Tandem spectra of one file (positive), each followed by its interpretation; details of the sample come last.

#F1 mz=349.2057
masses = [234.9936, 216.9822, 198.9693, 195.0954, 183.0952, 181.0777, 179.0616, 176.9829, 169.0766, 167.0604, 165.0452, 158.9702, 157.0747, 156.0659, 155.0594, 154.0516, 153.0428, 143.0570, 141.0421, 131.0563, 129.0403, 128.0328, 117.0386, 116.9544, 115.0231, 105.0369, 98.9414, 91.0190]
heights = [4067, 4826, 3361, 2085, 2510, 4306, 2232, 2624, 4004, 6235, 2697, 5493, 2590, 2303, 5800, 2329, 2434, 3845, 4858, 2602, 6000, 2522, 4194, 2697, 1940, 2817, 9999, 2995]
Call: No formula scored well. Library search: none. RT = 235 s

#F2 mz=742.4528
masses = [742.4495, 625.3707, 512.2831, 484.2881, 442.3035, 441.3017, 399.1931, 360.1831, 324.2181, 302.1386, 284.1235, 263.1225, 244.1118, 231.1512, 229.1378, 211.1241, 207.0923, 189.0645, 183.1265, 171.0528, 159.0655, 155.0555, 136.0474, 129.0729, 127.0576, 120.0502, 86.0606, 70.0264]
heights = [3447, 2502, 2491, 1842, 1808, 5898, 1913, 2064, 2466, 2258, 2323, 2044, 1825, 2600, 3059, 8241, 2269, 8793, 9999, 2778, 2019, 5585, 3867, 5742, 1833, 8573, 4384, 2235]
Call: Small ions: 159.0655 C7H11O4+. No formula scored well. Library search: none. RT = 213 s

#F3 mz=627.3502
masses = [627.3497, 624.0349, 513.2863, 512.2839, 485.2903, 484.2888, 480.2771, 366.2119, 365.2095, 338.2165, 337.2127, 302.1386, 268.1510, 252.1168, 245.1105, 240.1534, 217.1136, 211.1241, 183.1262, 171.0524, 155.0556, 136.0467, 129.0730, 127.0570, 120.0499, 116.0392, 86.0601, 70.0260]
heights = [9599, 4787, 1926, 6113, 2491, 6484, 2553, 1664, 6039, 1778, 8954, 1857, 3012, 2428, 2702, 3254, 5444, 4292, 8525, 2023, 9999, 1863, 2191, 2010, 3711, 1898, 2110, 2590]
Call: Small ions: 86.0601 C4H8NO+. No formula scored well. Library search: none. RT = 187 s

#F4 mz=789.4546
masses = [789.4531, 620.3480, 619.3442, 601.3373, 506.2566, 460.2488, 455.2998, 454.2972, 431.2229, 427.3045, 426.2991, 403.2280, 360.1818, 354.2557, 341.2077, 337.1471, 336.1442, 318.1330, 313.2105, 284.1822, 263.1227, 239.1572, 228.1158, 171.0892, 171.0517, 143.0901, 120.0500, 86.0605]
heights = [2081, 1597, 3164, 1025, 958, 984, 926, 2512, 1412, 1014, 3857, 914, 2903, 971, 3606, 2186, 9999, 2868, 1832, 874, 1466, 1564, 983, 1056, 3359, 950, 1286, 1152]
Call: Small ions: 86.0605 C4H8NO+. No formula scored well. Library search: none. RT = 218 s

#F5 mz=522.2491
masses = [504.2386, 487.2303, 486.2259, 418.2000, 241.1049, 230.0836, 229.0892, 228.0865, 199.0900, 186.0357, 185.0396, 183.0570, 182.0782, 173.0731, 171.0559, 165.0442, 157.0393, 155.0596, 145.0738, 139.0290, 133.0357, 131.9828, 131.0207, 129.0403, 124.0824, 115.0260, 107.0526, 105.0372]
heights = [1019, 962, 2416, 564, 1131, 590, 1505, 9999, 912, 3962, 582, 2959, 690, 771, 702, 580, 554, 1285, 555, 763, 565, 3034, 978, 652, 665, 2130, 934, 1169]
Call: Neutral losses: H2O to 504.2386, 2 H2O to 486.2259. No formula scored well. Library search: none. RT = 213 s

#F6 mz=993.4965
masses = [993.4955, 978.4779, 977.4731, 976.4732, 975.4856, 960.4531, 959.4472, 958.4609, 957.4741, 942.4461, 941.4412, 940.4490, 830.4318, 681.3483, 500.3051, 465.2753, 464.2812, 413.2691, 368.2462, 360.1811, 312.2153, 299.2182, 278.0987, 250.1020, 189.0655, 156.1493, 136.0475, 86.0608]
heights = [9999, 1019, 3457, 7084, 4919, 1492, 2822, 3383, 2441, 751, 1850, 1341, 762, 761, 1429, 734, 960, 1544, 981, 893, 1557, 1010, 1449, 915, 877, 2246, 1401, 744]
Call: Neutral losses: H2O to 975.4856, 2 H2O to 957.4741. Small ions: 156.1493 C8H18N3+. No formula scored well. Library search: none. RT = 223 s

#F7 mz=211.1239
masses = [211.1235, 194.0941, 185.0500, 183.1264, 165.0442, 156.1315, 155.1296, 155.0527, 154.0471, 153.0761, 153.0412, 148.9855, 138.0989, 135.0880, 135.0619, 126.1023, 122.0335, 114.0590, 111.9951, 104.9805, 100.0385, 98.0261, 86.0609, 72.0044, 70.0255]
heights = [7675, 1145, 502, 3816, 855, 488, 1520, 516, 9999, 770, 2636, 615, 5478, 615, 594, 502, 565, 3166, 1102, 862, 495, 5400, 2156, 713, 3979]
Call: No formula scored well. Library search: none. RT = 220 s

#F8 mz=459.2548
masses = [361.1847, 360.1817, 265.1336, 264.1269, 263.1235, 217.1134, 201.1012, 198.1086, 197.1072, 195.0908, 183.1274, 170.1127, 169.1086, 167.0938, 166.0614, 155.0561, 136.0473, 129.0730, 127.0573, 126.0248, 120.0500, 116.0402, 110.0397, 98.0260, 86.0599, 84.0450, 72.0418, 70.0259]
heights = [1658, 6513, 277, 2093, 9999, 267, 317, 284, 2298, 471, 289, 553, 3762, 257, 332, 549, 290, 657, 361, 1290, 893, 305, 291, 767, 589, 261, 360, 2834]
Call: Small ions: 169.1086 C7H13N4O+, 86.0599 C4H8NO+. No formula scored well. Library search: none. RT = 178 s

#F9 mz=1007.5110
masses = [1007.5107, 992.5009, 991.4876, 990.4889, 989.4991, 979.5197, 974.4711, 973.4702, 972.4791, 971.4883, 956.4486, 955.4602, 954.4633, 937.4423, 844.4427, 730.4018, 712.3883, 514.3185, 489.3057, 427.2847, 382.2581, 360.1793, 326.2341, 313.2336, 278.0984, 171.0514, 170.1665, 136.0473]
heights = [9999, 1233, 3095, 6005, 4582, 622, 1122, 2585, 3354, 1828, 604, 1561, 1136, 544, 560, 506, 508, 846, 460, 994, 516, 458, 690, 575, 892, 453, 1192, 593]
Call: Neutral losses: H2O to 989.4991, 2 H2O to 971.4883. No formula scored well. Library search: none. RT = 229 s

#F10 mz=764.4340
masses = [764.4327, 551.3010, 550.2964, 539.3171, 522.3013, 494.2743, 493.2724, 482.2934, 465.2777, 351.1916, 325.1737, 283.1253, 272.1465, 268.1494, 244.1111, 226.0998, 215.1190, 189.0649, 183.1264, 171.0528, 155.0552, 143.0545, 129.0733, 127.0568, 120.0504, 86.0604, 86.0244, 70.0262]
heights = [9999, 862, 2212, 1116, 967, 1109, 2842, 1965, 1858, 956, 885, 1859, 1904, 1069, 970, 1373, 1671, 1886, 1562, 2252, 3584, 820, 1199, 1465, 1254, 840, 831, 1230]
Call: Small ions: 86.0604 C4H8NO+. No formula scored well. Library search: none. RT = 174 s

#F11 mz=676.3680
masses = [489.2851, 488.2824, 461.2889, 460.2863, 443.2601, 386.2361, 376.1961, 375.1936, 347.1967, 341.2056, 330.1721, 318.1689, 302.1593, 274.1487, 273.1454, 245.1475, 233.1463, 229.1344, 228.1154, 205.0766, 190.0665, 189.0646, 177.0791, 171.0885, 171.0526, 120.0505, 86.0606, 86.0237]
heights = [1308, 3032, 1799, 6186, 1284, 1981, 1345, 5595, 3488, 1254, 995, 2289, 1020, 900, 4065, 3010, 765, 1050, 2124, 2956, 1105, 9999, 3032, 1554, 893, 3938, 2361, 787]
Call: Small ions: 86.0606 C4H8NO+, 86.0237 C3H4NO2+. No formula scored well. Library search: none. RT = 208 s

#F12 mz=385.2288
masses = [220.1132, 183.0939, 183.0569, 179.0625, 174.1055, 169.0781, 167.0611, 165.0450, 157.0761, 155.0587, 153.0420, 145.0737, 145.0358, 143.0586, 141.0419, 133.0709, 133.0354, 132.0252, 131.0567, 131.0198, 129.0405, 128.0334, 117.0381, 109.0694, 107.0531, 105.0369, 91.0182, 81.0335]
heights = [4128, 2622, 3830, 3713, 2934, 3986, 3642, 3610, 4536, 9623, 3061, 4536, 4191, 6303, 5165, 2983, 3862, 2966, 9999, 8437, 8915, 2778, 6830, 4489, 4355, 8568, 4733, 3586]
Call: Small ions: 157.0761 C10H9N2+, 81.0335 C5H5O+. No formula scored well. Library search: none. RT = 228 s

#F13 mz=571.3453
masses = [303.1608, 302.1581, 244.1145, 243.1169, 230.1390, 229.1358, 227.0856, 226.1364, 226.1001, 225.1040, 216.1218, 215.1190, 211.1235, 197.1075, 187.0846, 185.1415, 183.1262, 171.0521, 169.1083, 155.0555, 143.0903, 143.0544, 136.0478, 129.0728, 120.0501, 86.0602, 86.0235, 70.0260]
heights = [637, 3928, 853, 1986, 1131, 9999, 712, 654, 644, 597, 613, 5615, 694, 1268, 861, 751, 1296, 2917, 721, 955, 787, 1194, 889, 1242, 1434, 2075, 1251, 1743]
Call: Small ions: 169.1083 C7H13N4O+, 86.0602 C4H8NO+, 86.0235 C3H4NO2+. No formula scored well. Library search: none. RT = 185 s

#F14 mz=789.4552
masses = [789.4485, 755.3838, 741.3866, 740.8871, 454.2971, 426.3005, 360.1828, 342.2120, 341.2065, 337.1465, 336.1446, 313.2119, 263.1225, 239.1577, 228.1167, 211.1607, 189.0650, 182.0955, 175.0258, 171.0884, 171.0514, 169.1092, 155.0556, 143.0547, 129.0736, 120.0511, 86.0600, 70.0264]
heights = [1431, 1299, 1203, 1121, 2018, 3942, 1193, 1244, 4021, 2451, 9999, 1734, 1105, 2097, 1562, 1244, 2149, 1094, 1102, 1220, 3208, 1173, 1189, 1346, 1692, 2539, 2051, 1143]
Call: Small ions: 86.0600 C4H8NO+. No formula scored well. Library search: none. RT = 225 s

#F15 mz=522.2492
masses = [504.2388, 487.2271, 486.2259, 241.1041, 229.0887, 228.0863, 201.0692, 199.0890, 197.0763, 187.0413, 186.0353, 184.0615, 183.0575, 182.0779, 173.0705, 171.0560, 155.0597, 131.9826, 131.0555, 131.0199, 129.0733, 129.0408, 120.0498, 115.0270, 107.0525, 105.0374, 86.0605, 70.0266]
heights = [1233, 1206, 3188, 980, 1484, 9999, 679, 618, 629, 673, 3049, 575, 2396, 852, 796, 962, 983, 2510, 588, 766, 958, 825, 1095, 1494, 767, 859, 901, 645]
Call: Neutral losses: H2O to 504.2388, 2 H2O to 486.2259. Small ions: 86.0605 C4H8NO+. No formula scored well. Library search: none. RT = 215 s

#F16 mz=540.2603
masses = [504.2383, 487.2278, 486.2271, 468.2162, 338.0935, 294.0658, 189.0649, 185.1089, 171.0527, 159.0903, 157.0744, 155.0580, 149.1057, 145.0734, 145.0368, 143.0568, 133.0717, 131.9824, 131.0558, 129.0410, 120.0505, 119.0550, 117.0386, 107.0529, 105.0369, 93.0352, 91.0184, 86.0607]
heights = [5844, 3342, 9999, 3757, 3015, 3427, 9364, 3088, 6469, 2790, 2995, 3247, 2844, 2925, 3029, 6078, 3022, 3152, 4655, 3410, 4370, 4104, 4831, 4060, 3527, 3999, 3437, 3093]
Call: Neutral losses: 2 H2O to 504.2383, 3 H2O to 486.2271. No formula scored well. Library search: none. RT = 213 s

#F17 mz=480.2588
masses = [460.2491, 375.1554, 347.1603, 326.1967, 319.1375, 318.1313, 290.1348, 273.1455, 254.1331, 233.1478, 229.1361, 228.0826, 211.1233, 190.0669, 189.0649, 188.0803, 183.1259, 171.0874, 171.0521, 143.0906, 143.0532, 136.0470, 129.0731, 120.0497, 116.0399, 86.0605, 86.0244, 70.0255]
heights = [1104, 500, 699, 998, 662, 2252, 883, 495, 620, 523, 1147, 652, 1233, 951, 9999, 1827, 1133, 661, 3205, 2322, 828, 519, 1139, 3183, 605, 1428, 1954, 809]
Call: Small ions: 171.0874 C6H11N4O2+, 86.0605 C4H8NO+. No formula scored well. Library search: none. RT = 206 s

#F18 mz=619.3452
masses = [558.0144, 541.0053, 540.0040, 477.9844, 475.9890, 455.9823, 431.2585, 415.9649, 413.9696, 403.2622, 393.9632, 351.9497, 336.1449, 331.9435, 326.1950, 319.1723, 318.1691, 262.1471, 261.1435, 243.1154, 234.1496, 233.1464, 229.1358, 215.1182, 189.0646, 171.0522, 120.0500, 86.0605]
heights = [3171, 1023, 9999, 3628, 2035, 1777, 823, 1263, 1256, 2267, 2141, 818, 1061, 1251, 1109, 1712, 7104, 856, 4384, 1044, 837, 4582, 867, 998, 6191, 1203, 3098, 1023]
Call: Small ions: 86.0605 C4H8NO+. No formula scored well. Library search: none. RT = 195 s

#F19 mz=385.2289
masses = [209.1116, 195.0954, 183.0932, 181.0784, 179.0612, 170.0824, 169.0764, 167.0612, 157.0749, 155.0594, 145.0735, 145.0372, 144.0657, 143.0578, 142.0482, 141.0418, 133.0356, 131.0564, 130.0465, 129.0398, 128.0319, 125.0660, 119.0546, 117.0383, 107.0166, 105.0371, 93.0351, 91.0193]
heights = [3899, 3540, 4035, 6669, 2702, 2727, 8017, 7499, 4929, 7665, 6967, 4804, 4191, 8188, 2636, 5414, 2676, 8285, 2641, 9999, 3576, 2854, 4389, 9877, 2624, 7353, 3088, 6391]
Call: Small ions: 169.0764 C11H9N2+, 144.0657 C6H10NO3+. No formula scored well. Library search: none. RT = 219 s

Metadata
Study organism: Skin microbe isolates
Acquired on: impact HD
Extract: SPE HLB, 100% MeOH elution
Material: culture extract of skin isolate
Medium: TSB
Setting: human skin isolate
Study: Human Skin Microbiome Isolates
